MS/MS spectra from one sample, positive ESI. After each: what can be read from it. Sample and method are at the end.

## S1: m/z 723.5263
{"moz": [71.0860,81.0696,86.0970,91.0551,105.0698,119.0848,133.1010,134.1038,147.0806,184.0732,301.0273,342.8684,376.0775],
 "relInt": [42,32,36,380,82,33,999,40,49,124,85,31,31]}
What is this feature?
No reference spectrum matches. Formula: undetermined. Fragments with one fitting formula: 133.1010 C10H13+, 105.0698 C8H9+.

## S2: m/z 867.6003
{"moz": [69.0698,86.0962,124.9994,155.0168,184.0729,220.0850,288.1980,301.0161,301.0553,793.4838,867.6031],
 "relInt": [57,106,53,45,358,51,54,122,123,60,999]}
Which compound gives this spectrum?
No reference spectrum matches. Formula: undetermined. Fragments with one fitting formula: 86.0962 C5H12N+, 69.0698 C5H9+.

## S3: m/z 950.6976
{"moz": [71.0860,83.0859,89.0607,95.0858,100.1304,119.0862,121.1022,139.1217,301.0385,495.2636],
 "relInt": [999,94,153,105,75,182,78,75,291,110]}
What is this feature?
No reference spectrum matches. Formula: undetermined. Fragments with one fitting formula: 119.0862 C9H11+, 95.0858 C7H11+, 83.0859 C6H11+, 71.0860 C5H11+.

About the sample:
Study organism: Rattus norvegicus
Instrument: Thermo Q Exactive HF-X Orbitrap
Preparation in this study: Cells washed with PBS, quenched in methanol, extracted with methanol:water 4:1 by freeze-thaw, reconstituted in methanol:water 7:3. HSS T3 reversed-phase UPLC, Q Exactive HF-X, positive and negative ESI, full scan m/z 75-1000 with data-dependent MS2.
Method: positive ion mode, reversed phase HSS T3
Sample metadata: chromatography: Reversed phase; ACQUITY UPLC HSS T3 (100 x 2.1mm,1.8um); material: Rat H9C2 cell line
Dataset: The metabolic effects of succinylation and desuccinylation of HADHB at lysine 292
